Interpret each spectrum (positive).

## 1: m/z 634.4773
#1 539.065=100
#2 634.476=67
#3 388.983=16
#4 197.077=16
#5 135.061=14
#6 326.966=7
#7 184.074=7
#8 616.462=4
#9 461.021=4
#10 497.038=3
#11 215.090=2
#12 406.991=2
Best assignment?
Ion formula probably C34H69NO7P+. Some main peaks are unassigned, so the spectrum may be mixed. RT 5.2 min.

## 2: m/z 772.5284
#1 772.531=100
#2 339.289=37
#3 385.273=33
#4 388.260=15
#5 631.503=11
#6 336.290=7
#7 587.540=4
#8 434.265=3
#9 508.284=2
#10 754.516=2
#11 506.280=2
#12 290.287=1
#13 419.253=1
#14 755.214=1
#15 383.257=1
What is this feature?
Likely the lipid PE O-40:9 (C45H74NO7P, [M+H]+). Estimated probability 0.71. RT 6.3 min.
Fragment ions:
- m/z 336.290 C21H38NO2+
- m/z 339.289 C21H39O3+
- m/z 388.260 C20H39NO4P+
- m/z 434.265 C21H41NO6P+
- m/z 508.284 C27H43NO6P+
- m/z 587.540 C39H71O3+
- m/z 754.516 C45H73NO6P+ (H2O lost)
- m/z 772.531 C45H75NO7P+ precursor

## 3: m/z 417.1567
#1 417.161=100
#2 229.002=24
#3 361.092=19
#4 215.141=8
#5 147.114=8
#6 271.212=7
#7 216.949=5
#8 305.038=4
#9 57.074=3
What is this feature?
Ion formula probably C19H31O6P2+. This scan alone may not settle the call. RT 5.3 min.

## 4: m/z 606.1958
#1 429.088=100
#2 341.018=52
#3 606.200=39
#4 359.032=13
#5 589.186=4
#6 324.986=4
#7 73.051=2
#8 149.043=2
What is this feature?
Reads as siloxane background ion. Estimated probability 0.95. RT 5.6 min.

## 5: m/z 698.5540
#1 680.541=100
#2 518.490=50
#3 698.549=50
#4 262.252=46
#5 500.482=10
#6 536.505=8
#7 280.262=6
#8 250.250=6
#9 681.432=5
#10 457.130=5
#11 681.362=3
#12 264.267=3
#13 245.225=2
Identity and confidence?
Ion formula C40H76NO8+; adduct and structure open. Likely class: Sphingolipids. Estimated probability 1.00. RT 5.7 min.
Fragment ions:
- m/z 262.252 C18H32N+
- m/z 280.262 C18H34NO+
- m/z 500.482 C34H62NO+
- m/z 518.490 C34H64NO2+
- m/z 536.505 C34H66NO3+
- m/z 698.549 C40H76NO8+ precursor

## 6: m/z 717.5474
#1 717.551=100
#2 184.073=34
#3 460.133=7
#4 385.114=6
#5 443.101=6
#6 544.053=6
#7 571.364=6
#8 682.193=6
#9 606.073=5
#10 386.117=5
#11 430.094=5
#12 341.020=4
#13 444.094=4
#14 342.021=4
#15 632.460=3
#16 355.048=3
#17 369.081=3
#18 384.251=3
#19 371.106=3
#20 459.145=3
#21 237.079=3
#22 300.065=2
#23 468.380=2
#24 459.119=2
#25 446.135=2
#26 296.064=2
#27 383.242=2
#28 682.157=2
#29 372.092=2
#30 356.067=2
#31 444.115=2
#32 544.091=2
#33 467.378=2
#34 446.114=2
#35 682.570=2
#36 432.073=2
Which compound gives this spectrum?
Ion formula probably C39H78N2O7P+. This ion alone may not settle the call. RT 5.1 min.

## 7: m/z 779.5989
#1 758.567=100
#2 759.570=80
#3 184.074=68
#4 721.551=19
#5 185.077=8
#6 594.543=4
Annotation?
Ion formula probably C43H85N2NaO6P+. This ion alone may not settle the call. RT 6.2 min.

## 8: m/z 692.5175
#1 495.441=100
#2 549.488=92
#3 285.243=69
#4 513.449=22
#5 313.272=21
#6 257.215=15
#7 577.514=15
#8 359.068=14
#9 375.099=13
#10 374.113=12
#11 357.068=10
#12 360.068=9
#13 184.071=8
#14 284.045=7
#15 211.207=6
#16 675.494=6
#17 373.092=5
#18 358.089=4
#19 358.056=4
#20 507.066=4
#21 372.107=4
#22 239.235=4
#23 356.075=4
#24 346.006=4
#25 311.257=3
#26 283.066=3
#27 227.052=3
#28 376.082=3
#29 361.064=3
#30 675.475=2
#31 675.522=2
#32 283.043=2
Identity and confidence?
A weak lead: PA 34:1, C37H71O8P, [M+NH4]+. Estimated probability 0.66. RT 5.8 min.
Fragment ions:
- m/z 257.215 C18H27N+•
- m/z 285.243 C17H33O3+
- m/z 313.272 C19H37O3+
- m/z 495.441 C31H59O4+
- m/z 513.449 C31H61O5+
- m/z 549.488 C35H65O4+
- m/z 675.494 C37H72O8P+ (NH3 lost)

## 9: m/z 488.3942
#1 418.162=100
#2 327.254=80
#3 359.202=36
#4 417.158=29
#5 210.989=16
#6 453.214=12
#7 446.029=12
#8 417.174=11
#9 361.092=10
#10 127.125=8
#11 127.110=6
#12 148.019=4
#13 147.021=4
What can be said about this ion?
Ion formula probably C27H54NO6+. This scan alone may not settle the call. RT 5.3 min.

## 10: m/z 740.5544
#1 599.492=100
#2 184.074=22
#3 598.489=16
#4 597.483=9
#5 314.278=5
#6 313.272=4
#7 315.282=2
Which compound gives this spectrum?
Likely the lipid PC O-34:4 (C42H78NO7P, [M+H]+). This scan alone may not settle the call. Estimated probability 0.80. RT 6.0 min.
Fragment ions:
- m/z 184.074 C5H15NO4P+

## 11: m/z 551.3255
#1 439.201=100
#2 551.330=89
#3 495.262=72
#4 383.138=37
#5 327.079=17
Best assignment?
Tentatively bis(2,4-ditert-butylphenyl) phenyl phosphate, CC(C)(C)c1ccc(OP(=O)(Oc2ccccc2)Oc2ccc(C(C)(C)C)cc2C(C)(C)C)c(C(C)(C)C)c1 (C34H47O4P, [M+H]+). Likely class: Organic phosphoric acids and derivatives. Estimated probability 0.55. RT 5.7 min.
Structure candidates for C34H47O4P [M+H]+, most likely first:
- bis(2,4-ditert-butylphenyl) phenyl phosphate, CC(C)(C)c1ccc(OP(=O)(Oc2ccccc2)Oc2ccc(C(C)(C)C)cc2C(C)(C)C)c(C(C)(C)C)c1 (0.55)
- not listed (0.45)
Fragment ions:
- m/z 327.079 C18H16O4P+
- m/z 383.138 C22H24O4P+
- m/z 439.201 C26H32O4P+
- m/z 551.330 C34H48O4P+ precursor

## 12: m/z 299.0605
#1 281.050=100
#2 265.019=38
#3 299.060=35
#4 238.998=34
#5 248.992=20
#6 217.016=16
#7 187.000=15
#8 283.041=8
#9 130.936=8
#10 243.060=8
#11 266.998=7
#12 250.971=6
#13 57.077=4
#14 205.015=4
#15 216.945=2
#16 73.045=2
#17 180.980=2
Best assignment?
Reads as siloxane background ion. Estimated probability 0.95. RT 5.4 min.

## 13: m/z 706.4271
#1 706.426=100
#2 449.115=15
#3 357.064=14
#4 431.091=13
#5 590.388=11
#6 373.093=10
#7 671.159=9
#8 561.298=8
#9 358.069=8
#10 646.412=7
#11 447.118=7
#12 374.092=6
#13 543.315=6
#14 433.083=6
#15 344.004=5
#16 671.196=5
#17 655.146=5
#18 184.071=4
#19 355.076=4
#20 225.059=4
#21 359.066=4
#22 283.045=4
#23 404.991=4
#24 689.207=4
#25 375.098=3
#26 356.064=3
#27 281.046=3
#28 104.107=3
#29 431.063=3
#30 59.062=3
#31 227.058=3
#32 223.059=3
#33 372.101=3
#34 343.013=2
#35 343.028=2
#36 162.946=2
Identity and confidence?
Precursor loses C2H4O2 to 646.412. Small ions: 104.107 C5H14NO+. RT 5.2 min.

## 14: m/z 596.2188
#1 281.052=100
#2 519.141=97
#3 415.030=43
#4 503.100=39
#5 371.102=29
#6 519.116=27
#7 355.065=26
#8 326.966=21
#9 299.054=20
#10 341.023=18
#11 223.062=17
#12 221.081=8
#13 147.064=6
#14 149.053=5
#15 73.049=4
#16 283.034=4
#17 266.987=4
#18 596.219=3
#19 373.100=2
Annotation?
Reads as siloxane background ion. Estimated probability 0.95. RT 5.3 min.

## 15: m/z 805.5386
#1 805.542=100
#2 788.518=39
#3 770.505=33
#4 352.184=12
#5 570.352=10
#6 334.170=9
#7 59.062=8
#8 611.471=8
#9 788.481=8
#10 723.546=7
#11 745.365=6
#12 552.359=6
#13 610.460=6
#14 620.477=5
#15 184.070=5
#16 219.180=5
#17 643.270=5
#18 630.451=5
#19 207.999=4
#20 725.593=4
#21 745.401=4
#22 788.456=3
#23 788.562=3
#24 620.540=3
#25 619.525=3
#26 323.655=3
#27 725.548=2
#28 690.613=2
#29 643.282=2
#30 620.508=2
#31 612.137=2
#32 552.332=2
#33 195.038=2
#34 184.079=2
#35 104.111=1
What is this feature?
Precursor loses NH3 to 788.518, H2O + NH3 to 770.505. RT 5.1 min.

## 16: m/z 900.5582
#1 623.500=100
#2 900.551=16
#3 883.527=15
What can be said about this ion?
Likely formula C47H79O13P ([M+NH4]+, ion C47H83NO13P+). Likely class: Glycerophospholipids. Estimated probability 0.90. RT 5.3 min.
Fragment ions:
- m/z 883.527 C47H80O13P+ (NH3 lost)
- m/z 900.551 C47H83NO13P+ precursor

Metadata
Method: positive ion mode
Run type: pooled QC
Data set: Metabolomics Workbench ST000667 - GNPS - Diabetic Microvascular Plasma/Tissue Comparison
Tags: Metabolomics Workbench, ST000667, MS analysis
